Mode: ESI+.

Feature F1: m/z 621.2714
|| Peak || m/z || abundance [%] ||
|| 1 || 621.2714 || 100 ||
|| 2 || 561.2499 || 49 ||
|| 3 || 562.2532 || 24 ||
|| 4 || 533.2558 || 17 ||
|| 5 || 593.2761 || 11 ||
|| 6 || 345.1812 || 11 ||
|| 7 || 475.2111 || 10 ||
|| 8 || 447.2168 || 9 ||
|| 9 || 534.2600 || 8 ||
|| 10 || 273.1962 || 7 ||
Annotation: Neutral losses: CO to 593.2761, C2H4O2 to 561.2499, C6H10O4 to 475.2111. Formula: undetermined. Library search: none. tR 5.7 min.

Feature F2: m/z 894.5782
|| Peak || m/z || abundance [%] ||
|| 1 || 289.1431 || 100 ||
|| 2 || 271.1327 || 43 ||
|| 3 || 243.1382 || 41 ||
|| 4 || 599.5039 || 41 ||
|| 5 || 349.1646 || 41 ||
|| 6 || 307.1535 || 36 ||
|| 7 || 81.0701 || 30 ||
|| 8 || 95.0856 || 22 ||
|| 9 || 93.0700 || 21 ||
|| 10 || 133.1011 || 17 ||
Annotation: Small ions: 133.1011 C10H13+, 95.0856 C7H11+, 93.0700 C7H9+, 81.0701 C6H9+. Formula: undetermined. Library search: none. tR 5.8 min.

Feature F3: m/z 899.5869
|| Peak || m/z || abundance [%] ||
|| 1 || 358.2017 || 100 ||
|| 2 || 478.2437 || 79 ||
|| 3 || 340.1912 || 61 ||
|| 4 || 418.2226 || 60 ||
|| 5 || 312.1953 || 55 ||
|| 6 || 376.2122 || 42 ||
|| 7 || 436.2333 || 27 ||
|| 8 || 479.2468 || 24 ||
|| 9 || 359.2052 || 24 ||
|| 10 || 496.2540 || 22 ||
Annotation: Formula: undetermined. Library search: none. tR 5.8 min.

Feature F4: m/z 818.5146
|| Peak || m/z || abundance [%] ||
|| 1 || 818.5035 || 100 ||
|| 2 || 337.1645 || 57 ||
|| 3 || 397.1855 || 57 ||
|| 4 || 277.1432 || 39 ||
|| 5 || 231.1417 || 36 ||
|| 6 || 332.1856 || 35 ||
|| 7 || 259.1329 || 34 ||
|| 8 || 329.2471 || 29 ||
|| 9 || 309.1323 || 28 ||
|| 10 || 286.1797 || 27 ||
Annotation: Formula: undetermined. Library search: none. tR 5.8 min.

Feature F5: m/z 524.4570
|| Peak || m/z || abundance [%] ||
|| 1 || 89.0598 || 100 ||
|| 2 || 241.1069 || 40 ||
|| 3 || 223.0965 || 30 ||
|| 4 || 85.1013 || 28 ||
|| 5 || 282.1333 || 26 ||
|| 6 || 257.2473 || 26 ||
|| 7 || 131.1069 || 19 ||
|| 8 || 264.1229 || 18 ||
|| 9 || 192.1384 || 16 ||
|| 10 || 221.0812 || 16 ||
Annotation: Small ions: 89.0598 C4H9O2+, 85.1013 C6H13+. Often a marker: 89.0598 (polyethylene glycol unit); isomers are possible. Formula: undetermined. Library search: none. tR 5.9 min.

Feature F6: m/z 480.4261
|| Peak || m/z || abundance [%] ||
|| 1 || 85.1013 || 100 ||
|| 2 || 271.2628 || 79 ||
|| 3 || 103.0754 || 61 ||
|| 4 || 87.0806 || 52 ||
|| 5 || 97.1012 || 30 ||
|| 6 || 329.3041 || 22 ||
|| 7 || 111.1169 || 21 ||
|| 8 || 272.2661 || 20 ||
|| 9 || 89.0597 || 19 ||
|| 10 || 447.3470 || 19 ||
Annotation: C26H58NO6+; most likely C26H54O6 as [M+NH4]+. No structure assigned. Likely class: Organooxygen compounds. tR 5.9 min.
Structure candidates for C26H54O6 [M+NH4]+, most likely first: CCCCCCCCCCCCOCCOCC(C)OCC(C)OCC(C)OCC(C)O (in silico) 10%; none of these 90%
Fragment ions: 85.1013 C6H13+; 87.0806 C5H11O+; 97.1012 C7H13+; 103.0754 C5H11O2+; 111.1169 C8H15+

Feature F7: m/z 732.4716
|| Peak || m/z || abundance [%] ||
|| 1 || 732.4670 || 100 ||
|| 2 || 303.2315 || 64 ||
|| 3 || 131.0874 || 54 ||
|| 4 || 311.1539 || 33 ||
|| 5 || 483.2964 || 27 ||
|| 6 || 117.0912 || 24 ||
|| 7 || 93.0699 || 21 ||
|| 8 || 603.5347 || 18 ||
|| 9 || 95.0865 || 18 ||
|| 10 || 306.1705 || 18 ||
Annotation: Small ions: 95.0865 C7H11+, 93.0699 C7H9+. Formula: undetermined. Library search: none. tR 5.9 min.

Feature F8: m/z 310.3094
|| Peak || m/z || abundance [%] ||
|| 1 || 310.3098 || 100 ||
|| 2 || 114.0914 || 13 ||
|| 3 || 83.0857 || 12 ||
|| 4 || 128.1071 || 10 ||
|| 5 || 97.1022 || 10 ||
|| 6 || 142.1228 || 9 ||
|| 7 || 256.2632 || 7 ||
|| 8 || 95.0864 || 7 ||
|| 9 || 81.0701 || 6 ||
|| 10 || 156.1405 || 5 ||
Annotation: C20H40NO+; most likely C20H39NO as [M+H]+. No structure assigned. tR 5.9 min.
Fragment ions: 81.0701 C6H9+; 83.0857 C6H11+; 95.0864 C7H11+; 97.1022 C7H13+; 114.0914 C6H12NO+ (C14H28 lost); 128.1071 C7H14NO+ (C13H26 lost); 142.1228 C8H16NO+ (C12H24 lost); 256.2632 C16H34NO+ (C4H6 lost); 310.3098 C20H40NO+ precursor

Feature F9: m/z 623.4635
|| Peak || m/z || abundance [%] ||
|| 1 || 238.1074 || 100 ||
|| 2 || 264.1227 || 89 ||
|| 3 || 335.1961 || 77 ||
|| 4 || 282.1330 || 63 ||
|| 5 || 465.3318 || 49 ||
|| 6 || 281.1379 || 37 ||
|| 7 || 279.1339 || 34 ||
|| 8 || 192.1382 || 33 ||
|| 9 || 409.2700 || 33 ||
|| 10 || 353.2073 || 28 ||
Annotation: Formula: undetermined. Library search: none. tR 6.0 min.

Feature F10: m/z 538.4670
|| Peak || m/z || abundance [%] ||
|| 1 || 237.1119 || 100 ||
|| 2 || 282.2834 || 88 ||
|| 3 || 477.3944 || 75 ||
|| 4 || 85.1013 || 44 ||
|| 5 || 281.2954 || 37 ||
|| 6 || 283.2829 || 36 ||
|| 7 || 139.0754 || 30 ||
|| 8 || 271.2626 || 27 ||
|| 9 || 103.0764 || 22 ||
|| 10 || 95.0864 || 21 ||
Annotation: Small ions: 103.0764 C5H11O2+, 95.0864 C7H11+, 85.1013 C6H13+. Formula: undetermined. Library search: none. tR 6.0 min.

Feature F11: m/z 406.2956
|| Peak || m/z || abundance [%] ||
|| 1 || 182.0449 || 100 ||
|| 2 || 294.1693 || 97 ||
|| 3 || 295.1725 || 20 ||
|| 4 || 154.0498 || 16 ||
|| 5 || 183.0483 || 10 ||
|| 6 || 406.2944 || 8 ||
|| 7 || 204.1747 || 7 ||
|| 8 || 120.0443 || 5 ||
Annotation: C24H40NO4+; most likely C24H39NO4 as [M+H]+. No structure assigned. tR 6.0 min.
Structure candidates for C24H39NO4 [M+H]+, most likely first: dioctyl 5-aminobenzene-1,3-dicarboxylate, CCCCCCCCOC(=O)c1cc(N)cc(C(=O)OCCCCCCCC)c1 8%; bis(2-ethylhexyl) 5-aminobenzene-1,3-dicarboxylate, CCCCC(CC)COC(=O)c1cc(N)cc(C(=O)OCC(CC)CCCC)c1 5%; none of these 87%
Fragment ions: 120.0443 C7H6NO+; 154.0498 C7H8NO3+; 182.0449 C8H8NO4+; 204.1747 C14H22N+; 294.1693 C16H24NO4+ (C8H16 lost); 406.2944 C24H40NO4+ precursor

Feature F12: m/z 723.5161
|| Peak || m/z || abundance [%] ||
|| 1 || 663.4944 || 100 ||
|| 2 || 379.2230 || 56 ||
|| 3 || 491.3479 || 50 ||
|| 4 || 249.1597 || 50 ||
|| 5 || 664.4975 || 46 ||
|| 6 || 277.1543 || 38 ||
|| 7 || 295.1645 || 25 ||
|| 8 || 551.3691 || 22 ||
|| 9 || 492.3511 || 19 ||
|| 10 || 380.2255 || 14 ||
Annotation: C38H76O10P+; most likely C38H75O10P as [M+H]+. No structure assigned. A better scan would help confirm this. tR 6.1 min.
Fragment ions: 379.2230 C18H36O6P+; 491.3479 C26H52O6P+; 551.3691 C28H56O8P+ (C10H20O2 lost); 663.4944 C36H72O8P+ (C2H4O2 lost)

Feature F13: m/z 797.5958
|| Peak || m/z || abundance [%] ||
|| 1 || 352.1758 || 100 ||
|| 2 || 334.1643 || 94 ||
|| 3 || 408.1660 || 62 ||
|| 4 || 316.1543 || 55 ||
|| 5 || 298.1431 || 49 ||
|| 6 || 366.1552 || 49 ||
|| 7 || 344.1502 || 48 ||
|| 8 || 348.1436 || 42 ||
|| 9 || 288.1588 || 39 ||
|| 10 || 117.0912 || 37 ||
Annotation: Formula: undetermined. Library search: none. tR 6.1 min.

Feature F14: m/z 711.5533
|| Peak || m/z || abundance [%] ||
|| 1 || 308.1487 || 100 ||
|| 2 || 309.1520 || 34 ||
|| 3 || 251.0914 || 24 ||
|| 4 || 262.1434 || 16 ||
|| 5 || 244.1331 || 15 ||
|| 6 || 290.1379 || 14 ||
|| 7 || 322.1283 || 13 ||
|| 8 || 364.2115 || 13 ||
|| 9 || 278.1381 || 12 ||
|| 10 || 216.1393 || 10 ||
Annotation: Ranked ion formulas (unconfirmed): C40H75N2O8+ 0.14. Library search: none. tR 6.1 min.

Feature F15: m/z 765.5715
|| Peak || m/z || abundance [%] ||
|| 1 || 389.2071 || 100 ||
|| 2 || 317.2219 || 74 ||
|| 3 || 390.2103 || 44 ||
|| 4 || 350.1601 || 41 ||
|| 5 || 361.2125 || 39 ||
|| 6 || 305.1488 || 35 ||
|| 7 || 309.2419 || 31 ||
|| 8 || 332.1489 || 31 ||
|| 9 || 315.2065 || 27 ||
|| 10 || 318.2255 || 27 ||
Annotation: Formula: undetermined. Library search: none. tR 6.1 min.

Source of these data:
Organism: Zea mays
Instrument: Q-Exactive
Preparation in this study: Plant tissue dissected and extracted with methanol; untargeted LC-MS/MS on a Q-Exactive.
Material: corn plant tissue
Extract: methanol
Treatment: untreated control
Study: Corn-Bacillus Interaction V
